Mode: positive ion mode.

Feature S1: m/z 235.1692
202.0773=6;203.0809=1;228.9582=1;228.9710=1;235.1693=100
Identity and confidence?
Best ion formula, uncertain: C15H23O2+. A better scan would help confirm this. Eluted at 24.9 min. Energy setting: 23.

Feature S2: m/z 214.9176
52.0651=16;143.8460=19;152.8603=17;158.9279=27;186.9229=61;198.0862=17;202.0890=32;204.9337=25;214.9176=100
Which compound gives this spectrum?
Reads as inorganic or metal-containing ion. A better scan would help confirm this. Eluted at 25.1 min. Energy setting: 23.

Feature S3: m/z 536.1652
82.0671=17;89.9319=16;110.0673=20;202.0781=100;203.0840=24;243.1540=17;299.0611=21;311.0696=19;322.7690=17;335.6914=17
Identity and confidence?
Reads as siloxane background ion. A better scan would help confirm this. Eluted at 25.2 min. Energy setting: 23.

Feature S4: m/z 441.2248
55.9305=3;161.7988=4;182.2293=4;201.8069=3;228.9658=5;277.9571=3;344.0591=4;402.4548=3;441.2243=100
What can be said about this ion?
Best ion formula, uncertain: C24H34NaO6+. This ion alone may not settle the call. Eluted at 24.9 min. Energy setting: 23.

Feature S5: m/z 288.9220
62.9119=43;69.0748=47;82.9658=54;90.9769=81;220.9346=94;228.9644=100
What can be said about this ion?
Reads as inorganic or metal-containing ion. Eluted at 25.1 min. Energy setting: 23.

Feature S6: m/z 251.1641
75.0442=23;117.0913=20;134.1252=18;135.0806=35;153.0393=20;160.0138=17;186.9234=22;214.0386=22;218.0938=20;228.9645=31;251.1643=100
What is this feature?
Best ion formula, uncertain: C15H23O3+. Eluted at 25.1 min. Energy setting: 23.

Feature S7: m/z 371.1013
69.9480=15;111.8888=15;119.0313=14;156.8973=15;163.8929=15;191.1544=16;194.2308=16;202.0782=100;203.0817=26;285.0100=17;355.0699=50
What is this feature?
Reads as siloxane background ion. A better scan would help confirm this. Eluted at 24.9 min. Energy setting: 23.

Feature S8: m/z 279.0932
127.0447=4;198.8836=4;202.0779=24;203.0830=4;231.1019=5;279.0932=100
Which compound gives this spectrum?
Best ion formula, uncertain: C18H16OP+. Eluted at 24.9 min. Energy setting: 23.

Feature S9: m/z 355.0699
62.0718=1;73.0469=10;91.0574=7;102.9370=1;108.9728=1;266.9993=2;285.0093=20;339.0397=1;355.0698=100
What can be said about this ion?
Reads as siloxane background ion. Eluted at 25.1 min. Energy setting: 23.

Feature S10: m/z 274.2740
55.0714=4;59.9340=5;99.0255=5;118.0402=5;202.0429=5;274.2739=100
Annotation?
Best ion formula, uncertain: C16H36NO2+. Eluted at 25.0 min. Energy setting: 23.

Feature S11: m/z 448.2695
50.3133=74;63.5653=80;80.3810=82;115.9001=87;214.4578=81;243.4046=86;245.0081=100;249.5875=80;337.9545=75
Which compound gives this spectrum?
Best ion formula, uncertain: C25H38NO6+. Some main peaks are unassigned, so the spectrum may be mixed. Eluted at 25.1 min. Energy setting: 23.

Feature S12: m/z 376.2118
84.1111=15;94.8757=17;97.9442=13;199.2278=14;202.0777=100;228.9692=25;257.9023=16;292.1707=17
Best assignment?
Best ion formula, uncertain: C21H30NO5+. This ion alone may not settle the call. Eluted at 25.2 min. Energy setting: 23.

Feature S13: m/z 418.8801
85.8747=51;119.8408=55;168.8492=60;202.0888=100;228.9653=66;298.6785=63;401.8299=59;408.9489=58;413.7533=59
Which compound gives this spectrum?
Reads as inorganic or metal-containing ion. The spectrum may be mixed. Eluted at 25.0 min. Energy setting: 23.

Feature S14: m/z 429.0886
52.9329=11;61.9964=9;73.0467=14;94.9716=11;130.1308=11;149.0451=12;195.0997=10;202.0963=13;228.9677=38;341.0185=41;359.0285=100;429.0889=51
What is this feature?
Reads as siloxane background ion. Eluted at 25.1 min. Energy setting: 23.

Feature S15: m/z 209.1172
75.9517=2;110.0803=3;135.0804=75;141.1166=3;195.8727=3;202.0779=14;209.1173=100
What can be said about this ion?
Best ion formula, uncertain: C12H17O3+. Eluted at 24.9 min. Energy setting: 23.
Annotated peaks: 209.1173 = C12H17O3+ (precursor); 135.0804 = C9H11O+ loss of C3H6O2

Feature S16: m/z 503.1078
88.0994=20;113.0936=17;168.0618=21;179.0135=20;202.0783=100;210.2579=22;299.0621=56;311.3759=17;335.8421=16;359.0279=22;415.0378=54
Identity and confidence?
Reads as siloxane background ion. Eluted at 24.9 min. Energy setting: 23.

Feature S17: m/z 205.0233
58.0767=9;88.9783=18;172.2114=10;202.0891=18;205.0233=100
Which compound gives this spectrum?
Reads as inorganic or metal-containing ion. A better scan would help confirm this. The spectrum may be mixed. Eluted at 25.1 min. Energy setting: 23.

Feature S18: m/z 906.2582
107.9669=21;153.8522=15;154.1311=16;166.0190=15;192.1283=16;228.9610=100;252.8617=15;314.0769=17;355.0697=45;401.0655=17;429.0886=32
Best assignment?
Reads as siloxane background ion. A better scan would help confirm this. Eluted at 25.1 min. Energy setting: 23.

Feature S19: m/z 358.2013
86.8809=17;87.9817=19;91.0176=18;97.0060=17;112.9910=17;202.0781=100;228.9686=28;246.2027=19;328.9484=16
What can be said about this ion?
Best ion formula, uncertain: C21H28NO4+. A better scan would help confirm this. Some main peaks are unassigned, so the spectrum may be mixed. Eluted at 24.9 min. Energy setting: 23.

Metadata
Sample origin: Homo sapiens
Mass spectrometer: Thermo Orbitrap Exploris 240
Preparation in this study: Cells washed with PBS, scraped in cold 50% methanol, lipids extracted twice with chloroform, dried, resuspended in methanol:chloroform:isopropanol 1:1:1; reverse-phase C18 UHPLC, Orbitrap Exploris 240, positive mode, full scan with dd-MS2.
Sample: strain: HFF-hTERT fibroblasts; time: 24 hours post infection; treatment: mock infection; material: cultured fibroblast cells
Title: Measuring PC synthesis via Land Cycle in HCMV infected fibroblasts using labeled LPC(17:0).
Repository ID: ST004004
